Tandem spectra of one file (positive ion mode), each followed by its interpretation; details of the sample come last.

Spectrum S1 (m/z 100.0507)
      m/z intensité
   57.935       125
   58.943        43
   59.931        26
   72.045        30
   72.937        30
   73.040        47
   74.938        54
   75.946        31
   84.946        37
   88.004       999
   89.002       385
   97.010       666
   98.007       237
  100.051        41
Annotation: The ion is C3H6N3O+. This scan alone may not settle the call. Much of the strong signal is not assigned to this ion. Retention time: 33 s.

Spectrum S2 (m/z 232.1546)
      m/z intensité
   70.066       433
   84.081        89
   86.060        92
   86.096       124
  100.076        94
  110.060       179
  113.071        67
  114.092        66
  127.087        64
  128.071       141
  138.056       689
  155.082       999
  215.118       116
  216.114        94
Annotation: Losses from the precursor: C6H10O4 to 86.096. Small ions: 128.071 C6H10NO2+, 114.092 C6H12NO+, 100.076 C5H10NO+, 86.096 C5H12N+, 86.060 C4H8NO+, 84.081 C5H10N+, 70.066 C4H8N+. Retention time: 35 s.

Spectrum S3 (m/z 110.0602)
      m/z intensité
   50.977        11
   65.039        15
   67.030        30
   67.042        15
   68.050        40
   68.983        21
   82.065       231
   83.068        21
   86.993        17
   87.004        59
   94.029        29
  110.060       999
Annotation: Likely formula C6H7NO ([M+H]+, ion C6H8NO+). Retention time: 35 s.
Annotated peaks: 110.060: C6H8NO+ (precursor) | 94.029: C5H4NO+ loss of CH4 | 82.065: C5H8N+ loss of CO | 68.050: C4H6N+ loss of C2H2O | 65.039: C5H5+ loss of CH3NO

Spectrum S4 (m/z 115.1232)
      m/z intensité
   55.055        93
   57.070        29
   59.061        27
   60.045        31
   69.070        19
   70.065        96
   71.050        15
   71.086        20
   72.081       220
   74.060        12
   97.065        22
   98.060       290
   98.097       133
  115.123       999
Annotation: The ion is C6H15N2+. Retention time: 36 s.
Annotated peaks: 115.123: C6H15N2+ (precursor) | 98.097: C6H12N+ loss of NH3 | 72.081: C4H10N+ loss of C2H5N | 71.086: C5H11+ loss of CH4N2 | 70.065: C4H8N+ loss of C2H7N | 69.070: C5H9+ loss of CH6N2 | 59.061: C2H7N2+ loss of C4H8 | 57.070: C4H9+ loss of C2H6N2 | 55.055: C4H7+ loss of C2H8N2

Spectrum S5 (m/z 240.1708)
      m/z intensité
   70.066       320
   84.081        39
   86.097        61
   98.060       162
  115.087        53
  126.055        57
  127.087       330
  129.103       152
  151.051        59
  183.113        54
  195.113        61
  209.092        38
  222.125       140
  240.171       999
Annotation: Ion formula probably C12H22N3O2+. Retention time: 37 s.
Annotated peaks: 240.171: C12H22N3O2+ (precursor) | 195.113: C10H15N2O2+ loss of C2H7N | 183.113: C9H15N2O2+ loss of C3H7N | 129.103: C6H13N2O+ | 127.087: C6H11N2O+ | 126.055: C6H8NO2+ | 115.087: C5H11N2O+ | 98.060: C5H8NO+ | 86.097: C5H12N+ | 84.081: C5H10N+ | 70.066: C4H8N+

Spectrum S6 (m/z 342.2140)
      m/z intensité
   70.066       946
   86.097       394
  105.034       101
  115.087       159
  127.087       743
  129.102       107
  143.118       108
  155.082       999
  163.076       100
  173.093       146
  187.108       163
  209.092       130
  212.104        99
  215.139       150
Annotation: Likely formula C15H27N5O4 ([M+H]+, ion C15H28N5O4+). Retention time: 38 s.
Annotated peaks: 215.139: C10H19N2O3+ | 212.104: C9H14N3O3+ | 209.092: C10H13N2O3+ | 187.108: C8H15N2O3+ | 173.093: C7H13N2O3+ | 163.076: C10H11O2+ | 155.082: C7H11N2O2+ | 143.118: C7H15N2O+ | 129.102: C6H13N2O+ | 127.087: C6H11N2O+ | 115.087: C5H11N2O+ | 105.034: C7H5O+ | 86.097: C5H12N+ | 70.066: C4H8N+

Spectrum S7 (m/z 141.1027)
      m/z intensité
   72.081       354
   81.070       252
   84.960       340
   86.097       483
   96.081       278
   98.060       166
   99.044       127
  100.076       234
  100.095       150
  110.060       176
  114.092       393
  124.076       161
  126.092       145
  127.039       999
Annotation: Ion formula probably C7H13N2O+. Retention time: 38 s.
Annotated peaks: 124.076: C7H10NO+ loss of NH3 | 114.092: C6H12NO+ loss of HCN | 110.060: C6H8NO+ loss of CH5N | 100.076: C5H10NO+ loss of C2H3N | 98.060: C5H8NO+ loss of C2H5N | 96.081: C6H10N+ loss of CH3NO | 86.097: C5H12N+ loss of C2HNO | 81.070: C6H9+ loss of CH4N2O | 72.081: C4H10N+ loss of C3H3NO

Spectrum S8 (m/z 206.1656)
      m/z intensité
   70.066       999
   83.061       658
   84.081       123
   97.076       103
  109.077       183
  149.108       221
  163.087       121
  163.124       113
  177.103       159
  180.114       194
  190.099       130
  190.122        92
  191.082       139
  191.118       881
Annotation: The ion is C12H20N3+. This scan alone may not settle the call. Retention time: 38 s.
Annotated peaks: 163.124: C10H15N2+ loss of C2H5N | 149.108: C9H13N2+ loss of C3H7N | 109.077: C6H9N2+ loss of C6H11N | 97.076: C5H9N2+ | 84.081: C5H10N+ | 83.061: C4H7N2+ | 70.066: C4H8N+

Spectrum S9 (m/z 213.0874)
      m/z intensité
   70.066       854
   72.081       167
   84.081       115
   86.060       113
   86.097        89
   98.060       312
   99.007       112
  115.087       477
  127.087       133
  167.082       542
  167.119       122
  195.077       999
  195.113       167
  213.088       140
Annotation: [M+H]+ of C9H12N2O4; a weak lead is 4-oxo-4-[(2-oxopiperidin-3-yl)amino]but-2-enoic acid, O=C(O)C=CC(=O)NC1CCCNC1=O or something close to it. Likely class: Carboxylic acids and derivatives. Retention time: 38 s.
Ranked candidates for C9H12N2O4 [M+H]+: 4-oxo-4-[(2-oxopiperidin-3-yl)amino]but-2-enoic acid, O=C(O)C=CC(=O)NC1CCCNC1=O 20% | not listed 80%
Annotated peaks: 213.088: C9H13N2O4+ (precursor) | 195.077: C9H11N2O3+ loss of H2O | 167.082: C8H11N2O2+ loss of CH2O2 | 127.087: C6H11N2O+ loss of C3H2O3 | 115.087: C5H11N2O+ loss of C4H2O3 | 99.007: C4H3O3+ | 98.060: C5H8NO+ | 86.060: C4H8NO+ | 84.081: C5H10N+ | 72.081: C4H10N+ | 70.066: C4H8N+

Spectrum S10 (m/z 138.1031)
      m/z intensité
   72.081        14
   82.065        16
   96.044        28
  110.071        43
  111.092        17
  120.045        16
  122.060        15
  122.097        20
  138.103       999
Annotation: Likely formula C7H11N3 ([M+H]+, ion C7H12N3+). Retention time: 39 s.
Annotated peaks: 138.103: C7H12N3+ (precursor) | 111.092: C6H11N2+ loss of HCN | 110.071: C5H8N3+ loss of C2H4 | 82.065: C5H8N+ loss of C2H4N2 | 72.081: C4H10N+ loss of C3H2N2

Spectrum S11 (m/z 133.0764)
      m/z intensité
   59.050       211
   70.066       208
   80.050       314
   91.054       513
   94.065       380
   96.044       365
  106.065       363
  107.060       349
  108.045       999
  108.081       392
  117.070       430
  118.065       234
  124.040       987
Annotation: Ion formula probably C8H9N2+. This scan alone may not settle the call. Much of the strong signal is not assigned to this ion. Retention time: 40 s.

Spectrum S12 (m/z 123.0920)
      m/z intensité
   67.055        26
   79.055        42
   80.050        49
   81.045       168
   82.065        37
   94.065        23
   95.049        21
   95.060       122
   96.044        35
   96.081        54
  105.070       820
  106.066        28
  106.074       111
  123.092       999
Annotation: Likely formula C7H10N2 ([M+H]+, ion C7H11N2+). Retention time: 40 s.

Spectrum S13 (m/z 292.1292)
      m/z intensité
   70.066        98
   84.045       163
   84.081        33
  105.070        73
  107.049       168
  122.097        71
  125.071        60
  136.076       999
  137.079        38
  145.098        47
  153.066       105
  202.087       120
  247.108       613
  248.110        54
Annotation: Ion formula probably C14H18N3O4+. Likely class: Carboxylic acids and derivatives. Retention time: 40 s.
Annotated peaks: 247.108: C13H15N2O3+ loss of CH3NO | 202.087: C12H12NO2+ loss of C2H6N2O2 | 153.066: C7H9N2O2+ | 145.098: C6H13N2O2+ | 136.076: C8H10NO+ | 125.071: C6H9N2O+ | 122.097: C8H12N+ | 107.049: C7H7O+ | 105.070: C8H9+ | 84.045: C4H6NO+ | 70.066: C4H8N+

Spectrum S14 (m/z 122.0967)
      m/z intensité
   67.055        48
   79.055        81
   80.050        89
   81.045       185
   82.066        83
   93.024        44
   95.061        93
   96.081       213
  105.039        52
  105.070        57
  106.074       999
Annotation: Likely formula C8H11N ([M+H]+, ion C8H12N+). Much of the strong signal is not assigned to this ion. Retention time: 41 s.

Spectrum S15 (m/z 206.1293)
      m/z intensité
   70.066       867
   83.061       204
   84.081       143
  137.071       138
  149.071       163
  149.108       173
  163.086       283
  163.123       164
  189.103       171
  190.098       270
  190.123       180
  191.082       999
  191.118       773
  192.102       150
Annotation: Ion formula probably C11H16N3O+. This scan alone may not settle the call. Retention time: 41 s.
Annotated peaks: 190.098: C10H12N3O+ loss of CH4 | 189.103: C11H13N2O+ loss of NH3 | 163.123: C10H15N2+ loss of HNCO | 163.086: C9H11N2O+ loss of C2H5N | 149.108: C9H13N2+ loss of C2H3NO | 149.071: C8H9N2O+ loss of C3H7N | 137.071: C7H9N2O+ loss of C4H7N | 84.081: C5H10N+ | 83.061: C4H7N2+ | 70.066: C4H8N+

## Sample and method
Species: Homo sapiens
MS platform: Q Exactive
Treatment: hydrogen peroxide bleaching
Method: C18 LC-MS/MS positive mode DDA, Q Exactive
Material: tooth crown (enamel and dentin)
Dataset: phase 3 300 human teeth samples
Keywords: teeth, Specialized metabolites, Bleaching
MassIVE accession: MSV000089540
